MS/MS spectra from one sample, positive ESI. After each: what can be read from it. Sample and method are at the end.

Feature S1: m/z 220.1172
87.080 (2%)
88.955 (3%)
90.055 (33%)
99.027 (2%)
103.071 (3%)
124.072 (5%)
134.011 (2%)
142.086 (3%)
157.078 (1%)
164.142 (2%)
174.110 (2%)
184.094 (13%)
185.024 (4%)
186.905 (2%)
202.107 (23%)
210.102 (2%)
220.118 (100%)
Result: Losses from the precursor: H2O to 202.107. Likely pantothenic acid, CC(C)(CO)C(O)C(=O)NCCC(=O)O (C9H17NO5, [M+H]+). Class: Organooxygen compounds. This scan alone may not settle the call. It comes off at 48 s.
Possible structures for C9H17NO5 [M+H]+ (probability): pantothenic acid, CC(C)(CO)C(O)C(=O)NCCC(=O)O 86%; not listed 14%

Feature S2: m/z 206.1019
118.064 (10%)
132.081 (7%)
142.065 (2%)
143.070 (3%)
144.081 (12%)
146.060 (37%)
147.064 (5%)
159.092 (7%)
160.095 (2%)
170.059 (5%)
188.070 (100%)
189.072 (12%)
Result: Tentative composition C8H16NO5+. This spectrum alone may not be enough to confirm it. Much of the strong signal is not assigned to this ion. It comes off at 86 s.

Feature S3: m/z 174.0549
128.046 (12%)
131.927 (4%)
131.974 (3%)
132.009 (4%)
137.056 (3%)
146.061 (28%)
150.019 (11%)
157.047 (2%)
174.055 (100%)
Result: Losses from the precursor: CO to 146.061, C3H6 to 132.009. The ion is C10H8NO2+. This scan alone may not settle the call. It comes off at 100 s.

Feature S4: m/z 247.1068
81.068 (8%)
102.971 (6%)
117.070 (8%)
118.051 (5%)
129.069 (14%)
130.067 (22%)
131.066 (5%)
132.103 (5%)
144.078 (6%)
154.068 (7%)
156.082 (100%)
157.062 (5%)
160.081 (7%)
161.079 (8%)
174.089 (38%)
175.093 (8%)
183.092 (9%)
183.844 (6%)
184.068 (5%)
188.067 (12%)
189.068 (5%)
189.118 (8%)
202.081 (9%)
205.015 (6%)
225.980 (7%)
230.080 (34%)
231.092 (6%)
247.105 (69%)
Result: Losses from the precursor: NH3 to 230.080. By mass alone: 156.082 C11H10N+, 117.070 C9H9+. It comes off at 115 s.

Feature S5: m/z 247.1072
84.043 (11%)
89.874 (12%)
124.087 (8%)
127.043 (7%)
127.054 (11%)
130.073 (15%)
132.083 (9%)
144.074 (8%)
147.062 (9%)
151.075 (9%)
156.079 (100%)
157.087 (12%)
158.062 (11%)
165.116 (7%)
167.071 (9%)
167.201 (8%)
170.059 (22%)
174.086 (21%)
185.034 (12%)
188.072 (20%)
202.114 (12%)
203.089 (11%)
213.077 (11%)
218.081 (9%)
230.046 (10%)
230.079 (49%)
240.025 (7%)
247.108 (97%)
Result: The ion is C13H15N2O3+. It comes off at 117 s.

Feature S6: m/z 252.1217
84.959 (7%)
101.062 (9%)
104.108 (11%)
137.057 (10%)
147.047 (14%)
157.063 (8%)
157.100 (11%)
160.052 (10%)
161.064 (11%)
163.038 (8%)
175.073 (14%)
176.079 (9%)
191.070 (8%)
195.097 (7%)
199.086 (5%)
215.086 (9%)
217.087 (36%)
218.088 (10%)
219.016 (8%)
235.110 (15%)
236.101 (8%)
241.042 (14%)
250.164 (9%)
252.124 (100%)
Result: The ion is C13H18NO4+. This scan alone may not settle the call. It comes off at 117 s.

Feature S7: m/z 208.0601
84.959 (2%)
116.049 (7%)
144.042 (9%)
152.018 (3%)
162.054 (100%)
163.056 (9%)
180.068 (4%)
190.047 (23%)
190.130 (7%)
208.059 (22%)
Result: Losses from the precursor: CH2O2 to 162.054. C10H10NO4+; most likely C10H9NO4 as [M+H]+. No structure assigned. This scan alone may not settle the call. It comes off at 118 s.

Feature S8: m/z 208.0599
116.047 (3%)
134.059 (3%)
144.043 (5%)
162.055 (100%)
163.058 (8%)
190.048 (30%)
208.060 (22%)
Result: Losses from the precursor: CH2O2 to 162.055. C10H10NO4+; most likely C10H9NO4 as [M+H]+. No structure assigned. This scan alone may not settle the call. It comes off at 119 s.

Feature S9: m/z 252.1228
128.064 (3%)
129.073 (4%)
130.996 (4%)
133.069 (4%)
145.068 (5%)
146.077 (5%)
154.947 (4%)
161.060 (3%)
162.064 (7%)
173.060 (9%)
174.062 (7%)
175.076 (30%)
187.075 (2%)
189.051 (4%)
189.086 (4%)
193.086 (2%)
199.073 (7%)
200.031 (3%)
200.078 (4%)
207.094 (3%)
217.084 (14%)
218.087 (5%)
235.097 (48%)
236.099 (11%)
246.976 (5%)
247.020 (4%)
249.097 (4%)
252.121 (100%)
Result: Losses from the precursor: NH3 to 235.097. Ranked ion formulas (unconfirmed): C13H18NO4+ (score 0.24, explains 28%). It comes off at 119 s.

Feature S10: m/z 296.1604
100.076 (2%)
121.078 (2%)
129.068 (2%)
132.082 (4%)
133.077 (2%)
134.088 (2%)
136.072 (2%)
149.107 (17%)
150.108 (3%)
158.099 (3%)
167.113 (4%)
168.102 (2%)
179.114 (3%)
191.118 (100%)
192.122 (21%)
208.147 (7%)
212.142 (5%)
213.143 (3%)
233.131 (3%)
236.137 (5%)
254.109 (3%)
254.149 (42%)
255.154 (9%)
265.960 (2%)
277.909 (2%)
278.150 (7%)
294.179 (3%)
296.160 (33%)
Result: Peaks explained: 254.149 C12H20N3O3+, 191.118 C11H15N2O+. Tentative composition C14H22N3O4+. It comes off at 122 s.
Possible structures for C14H18N2O4 [M+NH4]+ (probability): 2-(2-acetamidopropanoylamino)-3-phenylpropanoic acid, CC(=O)NC(C)C(=O)NC(Cc1ccccc1)C(=O)O 15%; not listed 85%

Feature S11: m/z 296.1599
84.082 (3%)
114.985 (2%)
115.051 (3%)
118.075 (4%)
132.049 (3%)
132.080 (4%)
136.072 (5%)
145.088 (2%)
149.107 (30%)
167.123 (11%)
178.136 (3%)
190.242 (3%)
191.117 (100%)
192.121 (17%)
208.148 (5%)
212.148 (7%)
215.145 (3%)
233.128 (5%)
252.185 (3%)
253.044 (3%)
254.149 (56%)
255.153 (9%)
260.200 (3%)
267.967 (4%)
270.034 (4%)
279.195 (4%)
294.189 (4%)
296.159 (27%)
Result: Losses from the precursor: C2H2O to 254.149. Main product ions: 254.149 C12H20N3O3+, 191.117 C11H15N2O+, 149.107 C9H13N2+, 136.072 C3H10N3O3+. Tentative composition C14H22N3O4+. It comes off at 123 s.
Possible structures for C14H18N2O4 [M+NH4]+ (probability): 2-(2-acetamidopropanoylamino)-3-phenylpropanoic acid, CC(=O)NC(C)C(=O)NC(Cc1ccccc1)C(=O)O 15%; not listed 85%

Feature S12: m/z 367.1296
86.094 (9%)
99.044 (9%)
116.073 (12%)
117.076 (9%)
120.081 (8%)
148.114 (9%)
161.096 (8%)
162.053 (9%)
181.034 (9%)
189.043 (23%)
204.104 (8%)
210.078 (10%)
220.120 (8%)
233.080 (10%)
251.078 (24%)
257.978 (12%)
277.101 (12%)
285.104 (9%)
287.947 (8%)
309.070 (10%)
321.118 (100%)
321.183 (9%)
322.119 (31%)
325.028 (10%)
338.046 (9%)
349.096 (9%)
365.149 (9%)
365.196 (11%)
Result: Tentative composition C20H19N2O5+. This scan alone may not settle the call. Much of the strong signal is not assigned to this ion. It comes off at 127 s.

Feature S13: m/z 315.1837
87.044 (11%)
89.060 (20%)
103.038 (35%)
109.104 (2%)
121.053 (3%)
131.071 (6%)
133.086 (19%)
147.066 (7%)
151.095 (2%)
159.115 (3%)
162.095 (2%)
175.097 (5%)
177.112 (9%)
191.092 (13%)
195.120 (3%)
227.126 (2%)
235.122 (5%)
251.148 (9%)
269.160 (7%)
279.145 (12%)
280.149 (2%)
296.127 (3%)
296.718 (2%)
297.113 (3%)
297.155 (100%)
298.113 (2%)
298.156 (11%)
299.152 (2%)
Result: Likely magnesium adduct ion: MgC15H31O3S+. It comes off at 128 s.

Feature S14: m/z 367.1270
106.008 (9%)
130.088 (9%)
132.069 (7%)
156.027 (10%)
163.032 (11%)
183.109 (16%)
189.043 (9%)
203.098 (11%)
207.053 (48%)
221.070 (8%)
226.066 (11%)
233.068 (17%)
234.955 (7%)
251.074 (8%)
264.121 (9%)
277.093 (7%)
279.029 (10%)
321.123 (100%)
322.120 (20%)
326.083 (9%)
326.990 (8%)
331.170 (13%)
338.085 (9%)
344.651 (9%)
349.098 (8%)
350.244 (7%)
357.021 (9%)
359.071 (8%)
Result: Losses from the precursor: CH2O2 to 321.123. C18H18F3N2O3+; most likely C18H17F3N2O3 as [M+H]+. No structure assigned. This scan alone may not settle the call. It comes off at 129 s.
Possible structures for C18H17F3N2O3 [M+H]+ (probability): Ridogrel, O=C(O)CCCCON=C(c1cccnc1)c1cccc(C(F)(F)F)c1 25%; not listed 75%

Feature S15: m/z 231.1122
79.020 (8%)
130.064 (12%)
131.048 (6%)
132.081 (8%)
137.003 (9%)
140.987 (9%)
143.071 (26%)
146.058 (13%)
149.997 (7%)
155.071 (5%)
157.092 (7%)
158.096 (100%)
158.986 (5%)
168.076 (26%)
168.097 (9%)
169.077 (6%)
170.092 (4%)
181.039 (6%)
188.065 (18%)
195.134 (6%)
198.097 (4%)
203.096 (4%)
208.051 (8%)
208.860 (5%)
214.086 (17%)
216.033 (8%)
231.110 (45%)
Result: Losses from the precursor: NH3 to 214.086. Fragment formulas: 214.086 C13H12NO2+, 158.096 C11H12N+, 132.081 C9H10N+. C13H15N2O2+; most likely C13H14N2O2 as [M+H]+. No structure assigned. It comes off at 129 s.
Possible structures for C13H14N2O2 [M+H]+ (probability): Tetrahydroharman-3-carboxylic acid, CC1NC(C(=O)O)Cc2c1[nH]c1ccccc21 15%; not listed 85%

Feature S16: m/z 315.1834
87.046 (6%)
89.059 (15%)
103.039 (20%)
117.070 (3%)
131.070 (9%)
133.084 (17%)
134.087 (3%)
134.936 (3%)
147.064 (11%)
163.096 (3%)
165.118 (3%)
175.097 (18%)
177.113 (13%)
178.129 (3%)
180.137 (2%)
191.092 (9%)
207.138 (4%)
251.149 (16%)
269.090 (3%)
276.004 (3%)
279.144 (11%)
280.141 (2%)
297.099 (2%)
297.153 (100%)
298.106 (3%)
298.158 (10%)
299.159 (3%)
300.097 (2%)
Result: Likely magnesium adduct ion: MgC15H31O3S+. It comes off at 129 s.

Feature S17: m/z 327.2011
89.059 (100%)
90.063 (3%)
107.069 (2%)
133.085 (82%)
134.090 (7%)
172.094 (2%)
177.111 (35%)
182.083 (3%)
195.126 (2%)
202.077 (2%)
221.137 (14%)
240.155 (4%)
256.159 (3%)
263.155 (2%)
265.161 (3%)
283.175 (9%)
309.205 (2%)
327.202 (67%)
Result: The ion is C14H31O8+. This scan alone may not settle the call. It comes off at 139 s.

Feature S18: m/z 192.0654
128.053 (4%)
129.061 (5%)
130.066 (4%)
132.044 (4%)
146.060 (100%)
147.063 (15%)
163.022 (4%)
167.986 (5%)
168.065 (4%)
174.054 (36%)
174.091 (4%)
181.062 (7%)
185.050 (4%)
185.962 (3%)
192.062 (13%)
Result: Losses from the precursor: H2O to 174.054, CH2O2 to 146.060. Tentatively (2-oxo-2,3-dihydro-1H-indol-3-yl)acetic acid, O=C(O)CC1C(O)=Nc2ccccc21 (C10H9NO3, [M+H]+). This scan alone may not settle the call. It comes off at 143 s.
Possible structures for C10H9NO3 [M+H]+ (probability): (2-oxo-2,3-dihydro-1H-indol-3-yl)acetic acid, O=C(O)CC1C(O)=Nc2ccccc21 57%; 5-hydroxyindole-3-acetic acid, O=C(O)Cc1c[nH]c2ccc(O)cc12 4%; not listed 39%

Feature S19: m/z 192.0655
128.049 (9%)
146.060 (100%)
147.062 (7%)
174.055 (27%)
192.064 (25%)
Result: Losses from the precursor: H2O to 174.055, CH2O2 to 146.060. Fragment formulas: 174.055 C10H8NO2+, 146.060 C9H8NO+, 128.049 C9H6N+. Likely (2-oxo-2,3-dihydro-1H-indol-3-yl)acetic acid, O=C(O)CC1C(O)=Nc2ccccc21 (C10H9NO3, [M+H]+). Class: Indoles and derivatives. It comes off at 144 s.
Possible structures for C10H9NO3 [M+H]+ (probability): (2-oxo-2,3-dihydro-1H-indol-3-yl)acetic acid, O=C(O)CC1C(O)=Nc2ccccc21 78%; 4-hydroxy-1,2-dihydroquinoline-2-carboxylic acid, O=C(O)C1C=C(O)c2ccccc2N1 3%; not listed 19%

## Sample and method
Organism: Homo sapiens
Mass spectrometer: maXis impact HD
Method: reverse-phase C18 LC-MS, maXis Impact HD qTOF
Extract: 90% ethanol-water
Material: stool (fecal swab)
Title: American Gut Phase 1 - Metabolomics
Keywords: human, stool, fecal, metabolome
